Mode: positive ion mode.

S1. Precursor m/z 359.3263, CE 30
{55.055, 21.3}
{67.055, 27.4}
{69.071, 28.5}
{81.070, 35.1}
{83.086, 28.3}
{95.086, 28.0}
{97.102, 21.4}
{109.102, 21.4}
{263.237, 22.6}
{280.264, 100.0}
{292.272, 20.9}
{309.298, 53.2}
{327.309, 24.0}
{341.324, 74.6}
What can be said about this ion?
By mass alone: 109.102 C8H13+, 97.102 C7H13+, 95.086 C7H11+, 83.086 C6H11+, 81.070 C6H9+, 69.071 C5H9+, 67.055 C5H7+. No formula scored well. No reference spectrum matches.

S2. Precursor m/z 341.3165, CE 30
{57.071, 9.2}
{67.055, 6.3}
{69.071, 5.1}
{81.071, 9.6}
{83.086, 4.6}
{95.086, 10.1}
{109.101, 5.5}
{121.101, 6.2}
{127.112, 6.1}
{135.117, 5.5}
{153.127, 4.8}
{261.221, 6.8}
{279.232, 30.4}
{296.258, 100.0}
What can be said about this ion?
Losses from the precursor: C2H7N to 296.258. By mass alone: 135.117 C10H15+, 127.112 C8H15O+, 121.101 C9H13+, 109.101 C8H13+, 95.086 C7H11+, 81.071 C6H9+, 69.071 C5H9+, 67.055 C5H7+, 57.071 C4H9+. No formula scored well. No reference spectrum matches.

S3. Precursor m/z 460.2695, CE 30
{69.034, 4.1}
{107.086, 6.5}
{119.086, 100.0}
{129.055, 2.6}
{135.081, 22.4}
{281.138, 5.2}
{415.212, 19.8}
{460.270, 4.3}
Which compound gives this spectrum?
By mass alone: 135.081 C9H11O+, 119.086 C9H11+, 107.086 C8H11+. No formula scored well. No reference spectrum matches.

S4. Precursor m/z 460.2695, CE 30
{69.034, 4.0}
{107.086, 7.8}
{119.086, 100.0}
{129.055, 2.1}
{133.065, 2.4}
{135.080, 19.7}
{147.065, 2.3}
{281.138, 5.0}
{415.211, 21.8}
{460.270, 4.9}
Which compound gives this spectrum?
By mass alone: 135.080 C9H11O+, 119.086 C9H11+, 107.086 C8H11+. No formula scored well. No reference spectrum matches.

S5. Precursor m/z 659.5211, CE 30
{55.055, 34.2} "C4H7+"
{67.055, 78.2} "C5H7+"
{79.055, 77.5} "C6H7+"
{81.071, 62.6} "C6H9+"
{93.070, 63.4} "C7H9+"
{107.086, 87.6} "C8H11+"
{109.102, 100.0} "C8H13+"
{111.081, 32.9} "C7H11O+"
{125.096, 59.3} "C8H13O+"
{135.081, 89.3} "C9H11O+"
{153.091, 32.4} "C9H13O2+"
{155.107, 26.2} "C9H15O2+"
{172.133, 71.7} "C9H18NO2+"
{173.117, 94.2} "C9H17O3+"
What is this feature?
Likely formula C18H35NO4 ([2M+H]+, ion C36H71N2O8+). This ion alone may not settle the call. (p = 0.70).

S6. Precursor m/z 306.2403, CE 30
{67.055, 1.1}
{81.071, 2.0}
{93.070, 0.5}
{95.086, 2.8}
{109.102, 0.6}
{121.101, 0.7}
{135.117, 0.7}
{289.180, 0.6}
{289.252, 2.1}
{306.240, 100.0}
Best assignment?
By mass alone: 109.102 C8H13+, 95.086 C7H11+, 93.070 C7H9+, 81.071 C6H9+, 67.055 C5H7+. No formula scored well. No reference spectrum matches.

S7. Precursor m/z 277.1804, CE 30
{57.071, 16.3} "C4H9+"
{131.086, 2.7}
{159.080, 3.8} "C11H11O+"
{159.117, 7.2} "C12H15+"
{161.096, 4.9} "C11H13O+"
{177.091, 2.6}
{179.107, 12.7} "C11H15O2+ (C6H10O lost)"
{183.117, 4.5} "C14H15+ (C3H10O3 lost)"
{203.107, 3.4} "C13H15O2+ (C4H10O lost)"
{217.159, 15.8} "C15H21O+ (C2H4O2 lost)"
{221.117, 4.7} "C13H17O3+ (C4H8 lost)"
{235.169, 72.2} "C15H23O2+ (C2H2O lost)"
{259.170, 3.6} "C17H23O2+ (H2O lost)"
{277.180, 100.0} "precursor"
What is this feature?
Likely formula C17H24O3 ([M+H]+, ion C17H25O3+). (p = 0.82).
Chance of each structure for C17H24O3 [M+H]+: 3,5-Di-tert-butyl-4-hydroxycinnamic acid, (E)-, CC(C)(C)c1cc(C=CC(=O)O)cc(C(C)(C)C)c1O, p=0.06 | 1-(3,5-ditert-butyl-4-hydroxyphenyl)propane-1,2-dione, CC(=O)C(=O)c1cc(C(C)(C)C)c(O)c(C(C)(C)C)c1, p=0.04 | not listed, p=0.90

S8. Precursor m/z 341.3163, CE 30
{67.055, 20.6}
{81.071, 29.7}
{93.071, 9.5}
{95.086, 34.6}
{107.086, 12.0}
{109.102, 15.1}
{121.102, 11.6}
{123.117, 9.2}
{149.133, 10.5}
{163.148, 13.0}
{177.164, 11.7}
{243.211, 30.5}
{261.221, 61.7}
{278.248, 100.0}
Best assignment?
By mass alone: 163.148 C12H19+, 149.133 C11H17+, 123.117 C9H15+, 121.102 C9H13+, 109.102 C8H13+, 107.086 C8H11+, 95.086 C7H11+, 93.071 C7H9+, 81.071 C6H9+, 67.055 C5H7+. No formula scored well. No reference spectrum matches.

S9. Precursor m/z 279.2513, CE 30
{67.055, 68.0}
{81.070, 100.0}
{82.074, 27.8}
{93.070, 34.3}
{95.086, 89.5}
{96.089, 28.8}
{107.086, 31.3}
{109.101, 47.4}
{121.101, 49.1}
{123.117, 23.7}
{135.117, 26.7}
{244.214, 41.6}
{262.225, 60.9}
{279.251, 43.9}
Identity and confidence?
Ion formula C18H32NO+; adduct and structure open. The selected precursor is its M+1 isotope peak. (p = 0.94).

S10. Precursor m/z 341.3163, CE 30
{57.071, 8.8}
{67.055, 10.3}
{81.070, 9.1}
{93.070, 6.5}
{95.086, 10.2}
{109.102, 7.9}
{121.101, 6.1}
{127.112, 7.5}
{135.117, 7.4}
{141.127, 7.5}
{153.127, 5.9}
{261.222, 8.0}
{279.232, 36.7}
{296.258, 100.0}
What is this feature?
Tentative composition C20H41N2O2+. This ion alone may not settle the call.

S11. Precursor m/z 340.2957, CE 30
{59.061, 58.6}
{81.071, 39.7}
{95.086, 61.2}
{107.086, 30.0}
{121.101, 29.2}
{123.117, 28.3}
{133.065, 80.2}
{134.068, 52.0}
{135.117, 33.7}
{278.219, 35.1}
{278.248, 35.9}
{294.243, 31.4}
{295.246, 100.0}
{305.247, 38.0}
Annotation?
By mass alone: 135.117 C10H15+, 133.065 C9H9O+, 121.101 C9H13+, 107.086 C8H11+, 95.086 C7H11+, 81.071 C6H9+, 59.061 C2H7N2+. No formula scored well. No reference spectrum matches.

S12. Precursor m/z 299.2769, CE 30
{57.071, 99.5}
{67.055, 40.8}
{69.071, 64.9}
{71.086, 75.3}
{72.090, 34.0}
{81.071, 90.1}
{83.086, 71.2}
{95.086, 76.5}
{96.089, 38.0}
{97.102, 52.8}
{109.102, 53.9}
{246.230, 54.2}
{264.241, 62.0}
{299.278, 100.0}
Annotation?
Tentative composition C18H36NO2+. The selected precursor is its M+1 isotope peak. (p = 0.77).

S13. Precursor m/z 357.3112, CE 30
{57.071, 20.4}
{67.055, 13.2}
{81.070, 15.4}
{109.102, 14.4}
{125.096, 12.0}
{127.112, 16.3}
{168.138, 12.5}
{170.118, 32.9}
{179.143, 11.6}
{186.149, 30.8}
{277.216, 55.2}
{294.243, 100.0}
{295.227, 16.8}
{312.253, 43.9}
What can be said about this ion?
Tentative composition C20H41N2O3+. The call may need more than this one scan.

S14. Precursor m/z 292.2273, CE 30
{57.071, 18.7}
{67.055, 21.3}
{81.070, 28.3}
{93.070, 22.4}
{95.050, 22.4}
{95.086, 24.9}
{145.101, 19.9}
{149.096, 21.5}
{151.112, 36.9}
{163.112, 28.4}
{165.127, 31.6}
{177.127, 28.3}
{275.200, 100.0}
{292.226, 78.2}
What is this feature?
Losses from the precursor: NH3 to 275.200. By mass alone: 145.101 C11H13+, 95.086 C7H11+, 95.050 C6H7O+, 93.070 C7H9+, 81.070 C6H9+, 67.055 C5H7+, 57.071 C4H9+. No formula scored well. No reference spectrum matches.

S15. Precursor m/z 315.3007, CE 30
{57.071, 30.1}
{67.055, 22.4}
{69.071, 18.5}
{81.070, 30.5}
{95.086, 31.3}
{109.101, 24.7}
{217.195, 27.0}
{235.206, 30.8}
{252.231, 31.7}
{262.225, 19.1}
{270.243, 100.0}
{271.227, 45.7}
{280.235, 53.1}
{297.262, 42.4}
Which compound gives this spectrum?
Losses from the precursor: C2H7N to 270.243. By mass alone: 109.101 C8H13+, 95.086 C7H11+, 81.070 C6H9+, 69.071 C5H9+, 67.055 C5H7+, 57.071 C4H9+. No formula scored well. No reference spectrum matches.
